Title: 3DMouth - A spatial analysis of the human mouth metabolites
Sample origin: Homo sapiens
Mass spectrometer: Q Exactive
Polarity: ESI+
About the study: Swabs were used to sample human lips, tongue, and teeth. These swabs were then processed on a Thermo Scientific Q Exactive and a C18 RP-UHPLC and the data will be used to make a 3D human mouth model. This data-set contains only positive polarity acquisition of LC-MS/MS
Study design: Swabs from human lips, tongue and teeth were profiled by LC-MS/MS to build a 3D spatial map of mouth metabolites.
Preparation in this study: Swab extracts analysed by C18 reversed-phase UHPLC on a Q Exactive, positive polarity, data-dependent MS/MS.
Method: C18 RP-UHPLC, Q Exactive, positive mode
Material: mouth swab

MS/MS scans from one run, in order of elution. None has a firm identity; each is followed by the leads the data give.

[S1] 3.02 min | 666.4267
87.045   146 <C4H7O2+>
89.060   932 <C4H9O2+>
90.063   43
103.076   999 <C5H11O2+>
104.079   59
107.071   28
117.091   70 <C6H13O2+>
131.070   47 <C6H11O3+>
133.086   675
134.089   50
147.101   397 <C7H15O3+>
148.105   33
175.097   27
177.112   190 <C8H17O4+>
191.128   21
221.138   29
447.346   25
649.400   50 <C29H61O15+ (loss of NH3)>
666.427   58 <precursor>
Likely COCCOCCOCCOCCOCCOCCOCCOCCOCCOCCOCCOCCOCCOCCO (C29H60O15, [M+NH4]+). Class: Organooxygen compounds. Estimated probability 0.72.
Possible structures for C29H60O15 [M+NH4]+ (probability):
COCCOCCOCCOCCOCCOCCOCCOCCOCCOCCOCCOCCOCCOCCO: 72%
none of these: 28%

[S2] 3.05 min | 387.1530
89.060   15 <C4H9O2+>
111.044   10 <C6H7O2+>
133.088   8
154.088   6 <C8H12NO2+>
155.070   57
173.081   17 <C8H13O4+>
205.134   6 <C12H17N2O+>
217.110   9
219.076   8
237.091   5
343.162   6 <C17H24N2NaO4+ (loss of CO2)>
387.157   999 <precursor>
Ion C18H24N2NaO6+, likely [M+Na]+ of C18H24N2O6; structure open. Another ion of the same compound would help confirm this. Estimated probability 0.83.

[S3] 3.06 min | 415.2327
83.086   128 <C6H11+>
89.060   70
100.076   26
103.076   48 <C5H11O2+>
106.065   30
123.092   999 <C7H11N2+>
124.095   82
133.086   33
149.071   335 <C8H9N2O+>
150.074   32
167.081   626 <C8H11N2O2+>
168.085   58
193.061   22
248.139   27
297.134   62 <C16H17N4O2+>
315.145   724 <C16H19N4O3+>
316.148   149
370.224   43
397.223   49 <C22H29N4O3+ (loss of H2O)>
Ion formula probably C22H31N4O4+. Estimated probability 0.78.

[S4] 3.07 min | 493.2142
89.061   224 <C4H9O2+>
100.077   132 <C5H10NO+>
123.092   192 <C7H11N2+>
149.072   207 <C8H9N2O+>
155.072   742
215.120   181 <C13H15N2O+>
233.130   189
304.371   169
345.155   300
346.161   154
449.227   999 <C21H34N2NaO7+ (loss of CO2)>
Ion C22H34N2NaO9+, likely [M+Na]+ of C22H34N2O9; structure open. Another ion of the same compound would help confirm this. Estimated probability 0.89.

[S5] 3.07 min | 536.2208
89.061   8 <C4H9O2+>
103.077   28 <C5H11O2+>
140.069   6
232.073   23
239.150   6 <C10H23O6+>
327.146   9
345.152   45
519.193   54 <C23H32N2NaO10+ (loss of NH3)>
520.208   21
536.221   999 <precursor>
Ion C23H35N3NaO10+, likely [M+Na]+ of C23H35N3O10; structure open. Another ion of the same compound would help confirm this. Estimated probability 0.81.

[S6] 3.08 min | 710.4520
87.045   173 <C4H7O2+>
89.060   999 <C4H9O2+>
90.065   49
103.076   919 <C5H11O2+>
104.080   67
107.072   26
113.061   23
117.091   63 <C6H13O2+>
131.072   51 <C6H11O3+>
133.086   587
134.089   38
147.101   324 <C7H15O3+>
148.107   28
175.099   22
177.112   172 <C8H17O4+>
221.142   20
693.443   30
710.452   41 <precursor>
[M+NH4]+ of C31H64O16; best candidate, uncertain: COCCOCCOCCOCCOCCOCCOCCOCCOCCOCCOCCOCCOCCOCCOCCO. Class: Organooxygen compounds. Estimated probability 0.62.
Possible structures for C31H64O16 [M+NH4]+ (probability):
COCCOCCOCCOCCOCCOCCOCCOCCOCCOCCOCCOCCOCCOCCOCCO: 62%
none of these: 38%

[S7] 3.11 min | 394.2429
89.061   17
111.046   15
111.128   10
123.093   13
133.087   10
155.070   232
156.076   12
173.081   186 <C8H13O4+>
217.107   136 <C10H17O5+>
261.133   131 <C12H21O6+>
262.139   12
305.165   31
349.185   464 <C16H29O8+ (loss of C2H7N)>
350.188   51
365.176   13
394.243   999 <precursor>
Ion formula probably C18H36NO8+. This scan alone may not settle the call. Estimated probability 0.79.

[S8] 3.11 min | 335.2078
75.100   58
85.065   185 <C5H9O+>
87.045   378 <C4H7O2+>
88.076   582 <C4H10NO+>
89.060   230
89.079   29
100.076   128 <C5H10NO+>
103.076   999 <C5H11O2+>
111.044   36
117.091   36
129.091   155 <C7H13O2+>
133.086   89
147.101   135 <C7H15O3+>
155.070   72
173.081   492
173.117   29
174.084   32
217.107   28
248.139   458 <C13H18N3O2+ (loss of C4H9NO)>
249.143   88
262.118   22
335.207   282 <precursor>
Ion C17H27N4O3+, likely [M+H]+ of C17H26N4O3; structure open. Class: Benzene and substituted derivatives. This scan alone may not settle the call. Estimated probability 0.85.
